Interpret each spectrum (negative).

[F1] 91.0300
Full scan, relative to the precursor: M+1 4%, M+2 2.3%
50.0024  35 C3N- loss of C2H3N
64.0180  19 C4H2N- loss of HCN
73.0193  26
91.0295  999 C5H3N2- (precursor)
Result: C5H3N2-; most likely C5H4N2 as [M-H]-. No structure assigned. This scan alone may not settle the call. (p = 0.91). Elutes at 392 s. CE 30.
Chance of each structure for C5H4N2 [M-H]-: Pyrrole-2-carbonitrile, N#Cc1ccc[nH]1 0.31; 1H-pyrrole-3-carbonitrile, N#Cc1cc[nH]c1 0.05; pent-2-enedinitrile, N#CC=CCC#N 0.03; something else 0.61

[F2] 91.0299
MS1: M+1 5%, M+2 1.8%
50.0024  40 C3N- loss of C2H3N
64.0181  13 C4H2N- loss of HCN
73.0194  25
89.0141  14
91.0295  999 C5H3N2- (precursor)
Result: Tentative composition C5H3N2-. (p = 0.61). Elutes at 398 s. CE 30.
Chance of each structure for C5H4N2 [M-H]-: Pyrrole-2-carbonitrile, N#Cc1ccc[nH]1 0.19; 1H-pyrrole-3-carbonitrile, N#Cc1cc[nH]c1 0.07; pent-2-enedinitrile, N#CC=CCC#N 0.04; something else 0.70

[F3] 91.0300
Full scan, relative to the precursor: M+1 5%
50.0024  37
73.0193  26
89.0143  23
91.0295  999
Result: Ion formula C5H3N2-; adduct and structure open. This scan alone may not settle the call. Elutes at 409 s. CE 30.

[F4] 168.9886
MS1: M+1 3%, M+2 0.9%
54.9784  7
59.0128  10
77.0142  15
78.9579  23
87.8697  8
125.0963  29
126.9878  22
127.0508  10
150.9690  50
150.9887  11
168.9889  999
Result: Likely inorganic or metal-containing ion. This scan alone may not settle the call. (p = 0.78). Elutes at 410 s. CE 30.

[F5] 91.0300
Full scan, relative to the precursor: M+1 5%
50.0024  44 C3N- loss of C2H3N
60.9760  12
64.0180  28 C4H2N- loss of HCN
70.0590  12
73.0194  16
91.0295  999 C5H3N2- (precursor)
Result: C5H3N2-; most likely C5H4N2 as [M-H]-. No structure assigned. This scan alone may not settle the call. (p = 0.88). Elutes at 414 s. CE 30.
Chance of each structure for C5H4N2 [M-H]-: Pyrrole-2-carbonitrile, N#Cc1ccc[nH]1 0.21; 1H-pyrrole-3-carbonitrile, N#Cc1cc[nH]c1 0.09; something else 0.70

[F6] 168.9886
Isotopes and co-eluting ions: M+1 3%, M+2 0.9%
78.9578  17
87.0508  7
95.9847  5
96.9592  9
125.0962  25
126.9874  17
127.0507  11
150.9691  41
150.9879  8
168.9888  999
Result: Likely inorganic or metal-containing ion. This scan alone may not settle the call. (p = 0.78). Elutes at 415 s. CE 30.

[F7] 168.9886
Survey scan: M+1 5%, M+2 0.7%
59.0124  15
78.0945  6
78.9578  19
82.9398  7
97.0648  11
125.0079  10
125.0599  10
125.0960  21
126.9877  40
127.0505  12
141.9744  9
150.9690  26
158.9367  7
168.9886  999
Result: Likely inorganic or metal-containing ion. This scan alone may not settle the call. (p = 0.78). Elutes at 423 s. CE 30.

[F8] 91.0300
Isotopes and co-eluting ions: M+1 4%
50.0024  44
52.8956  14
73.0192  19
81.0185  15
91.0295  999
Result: Ion formula C5H3N2-; adduct and structure open. This scan alone may not settle the call. Elutes at 425 s. CE 30.

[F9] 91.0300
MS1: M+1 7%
50.0024  34 C3N- loss of C2H3N
64.0180  20 C4H2N- loss of HCN
73.0196  16
89.0144  22
91.0295  999 C5H3N2- (precursor)
Result: Tentative composition C5H3N2-. (p = 0.68). Elutes at 431 s. CE 30.
Chance of each structure for C5H4N2 [M-H]-: Pyrrole-2-carbonitrile, N#Cc1ccc[nH]1 0.26; pent-2-enedinitrile, N#CC=CCC#N 0.06; 1H-pyrrole-3-carbonitrile, N#Cc1cc[nH]c1 0.05; something else 0.63

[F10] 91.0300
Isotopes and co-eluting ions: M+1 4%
50.0024  29 C3N- loss of C2H3N
64.0182  14 C4H2N- loss of HCN
73.0194  24
91.0296  999 C5H3N2- (precursor)
Result: C5H3N2-; most likely C5H4N2 as [M-H]-. No structure assigned. This scan alone may not settle the call. (p = 0.92). Elutes at 442 s. CE 30.
Chance of each structure for C5H4N2 [M-H]-: Pyrrole-2-carbonitrile, N#Cc1ccc[nH]1 0.31; 1H-pyrrole-3-carbonitrile, N#Cc1cc[nH]c1 0.05; pent-2-enedinitrile, N#CC=CCC#N 0.03; something else 0.61

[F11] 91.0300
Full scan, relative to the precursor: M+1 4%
50.0024  53 C3N- loss of C2H3N
64.0181  18 C4H2N- loss of HCN
73.0194  24
91.0296  999 C5H3N2- (precursor)
Result: C5H3N2-; most likely C5H4N2 as [M-H]-. No structure assigned. This scan alone may not settle the call. (p = 0.92). Elutes at 447 s. CE 30.
Chance of each structure for C5H4N2 [M-H]-: Pyrrole-2-carbonitrile, N#Cc1ccc[nH]1 0.31; 1H-pyrrole-3-carbonitrile, N#Cc1cc[nH]c1 0.05; pent-2-enedinitrile, N#CC=CCC#N 0.03; something else 0.61

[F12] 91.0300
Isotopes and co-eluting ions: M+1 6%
50.0025  27 C3N- loss of C2H3N
64.0179  21 C4H2N- loss of HCN
73.0194  17
89.0143  16
91.0296  999 C5H3N2- (precursor)
Result: Tentative composition C5H3N2-. (p = 0.68). Elutes at 452 s. CE 30.
Chance of each structure for C5H4N2 [M-H]-: Pyrrole-2-carbonitrile, N#Cc1ccc[nH]1 0.26; pent-2-enedinitrile, N#CC=CCC#N 0.06; 1H-pyrrole-3-carbonitrile, N#Cc1cc[nH]c1 0.05; something else 0.63

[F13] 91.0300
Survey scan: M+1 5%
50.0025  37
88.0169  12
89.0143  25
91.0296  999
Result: Tentative composition C5H3N2-. Elutes at 458 s. CE 30.

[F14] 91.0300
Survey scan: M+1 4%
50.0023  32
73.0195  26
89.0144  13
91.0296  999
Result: Ion formula C5H3N2-; adduct and structure open. This scan alone may not settle the call. Elutes at 464 s. CE 30.

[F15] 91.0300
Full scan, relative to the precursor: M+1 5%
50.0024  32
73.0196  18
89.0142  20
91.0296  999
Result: Tentative composition C5H3N2-. This scan alone may not settle the call. Elutes at 475 s. CE 30.

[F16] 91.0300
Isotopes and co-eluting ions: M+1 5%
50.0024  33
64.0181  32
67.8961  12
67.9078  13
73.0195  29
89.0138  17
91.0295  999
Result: Tentative composition C5H3N2-. Elutes at 480 s. CE 30.

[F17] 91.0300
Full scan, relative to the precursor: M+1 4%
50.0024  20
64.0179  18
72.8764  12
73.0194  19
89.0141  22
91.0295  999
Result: Tentative composition C5H3N2-. This scan alone may not settle the call. Elutes at 486 s. CE 30.

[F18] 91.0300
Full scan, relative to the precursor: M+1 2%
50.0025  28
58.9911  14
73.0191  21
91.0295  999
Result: Ion formula C5H3N2-; adduct and structure open. This scan alone may not settle the call. Elutes at 491 s. CE 30.

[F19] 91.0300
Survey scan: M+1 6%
50.0024  30 C3N- loss of C2H3N
64.0179  26 C4H2N- loss of HCN
73.0195  27
91.0296  999 C5H3N2- (precursor)
Result: C5H3N2-; most likely C5H4N2 as [M-H]-. No structure assigned. This scan alone may not settle the call. (p = 0.83). Elutes at 496 s. CE 30.

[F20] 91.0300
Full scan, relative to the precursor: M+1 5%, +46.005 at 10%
50.0024  27 C3N- loss of C2H3N
64.0180  23 C4H2N- loss of HCN
73.0193  25
89.0143  20
91.0296  999 C5H3N2- (precursor)
Result: Tentative composition C5H3N2-. (p = 0.68). Elutes at 502 s. CE 30.
Chance of each structure for C5H4N2 [M-H]-: Pyrrole-2-carbonitrile, N#Cc1ccc[nH]1 0.26; pent-2-enedinitrile, N#CC=CCC#N 0.06; 1H-pyrrole-3-carbonitrile, N#Cc1cc[nH]c1 0.05; something else 0.63

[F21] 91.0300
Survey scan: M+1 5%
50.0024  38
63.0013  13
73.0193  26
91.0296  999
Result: Ion formula C5H3N2-; adduct and structure open. This scan alone may not settle the call. Elutes at 512 s. CE 30.

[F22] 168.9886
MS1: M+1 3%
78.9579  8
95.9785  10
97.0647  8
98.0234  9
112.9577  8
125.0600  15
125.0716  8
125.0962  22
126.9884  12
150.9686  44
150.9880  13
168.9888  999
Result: Likely inorganic or metal-containing ion. This scan alone may not settle the call. (p = 0.78). Elutes at 521 s. CE 30.

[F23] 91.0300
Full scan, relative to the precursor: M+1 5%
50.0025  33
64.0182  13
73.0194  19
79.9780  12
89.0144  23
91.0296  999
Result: Ion formula C5H3N2-; adduct and structure open. This scan alone may not settle the call. Elutes at 524 s. CE 30.

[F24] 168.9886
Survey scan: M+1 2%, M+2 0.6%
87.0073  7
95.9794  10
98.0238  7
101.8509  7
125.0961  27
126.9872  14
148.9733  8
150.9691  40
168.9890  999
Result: Likely inorganic or metal-containing ion. This scan alone may not settle the call. (p = 0.78). Elutes at 527 s. CE 30.

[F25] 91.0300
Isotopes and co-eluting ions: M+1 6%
50.0025  32 C3N- loss of C2H3N
64.0180  20 C4H2N- loss of HCN
73.0196  17
83.0010  12
89.0144  15
91.0296  999 C5H3N2- (precursor)
Result: C5H3N2-; most likely C5H4N2 as [M-H]-. No structure assigned. This scan alone may not settle the call. (p = 0.92). Elutes at 529 s. CE 30.
Chance of each structure for C5H4N2 [M-H]-: Pyrrole-2-carbonitrile, N#Cc1ccc[nH]1 0.31; 1H-pyrrole-3-carbonitrile, N#Cc1cc[nH]c1 0.05; pent-2-enedinitrile, N#CC=CCC#N 0.03; something else 0.61

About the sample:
Sample origin: Homo sapiens
Acquired on: Thermo Q Exactive Plus Orbitrap
Method: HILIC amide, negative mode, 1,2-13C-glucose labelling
Strain: H441
Treatment: vehicle (DMSO)
Material: cultured cells
Genotype: wild type
Sample: chromatography: HILIC; XBridge BEH Amide (100 x 2.1mm,2.5um)
Project: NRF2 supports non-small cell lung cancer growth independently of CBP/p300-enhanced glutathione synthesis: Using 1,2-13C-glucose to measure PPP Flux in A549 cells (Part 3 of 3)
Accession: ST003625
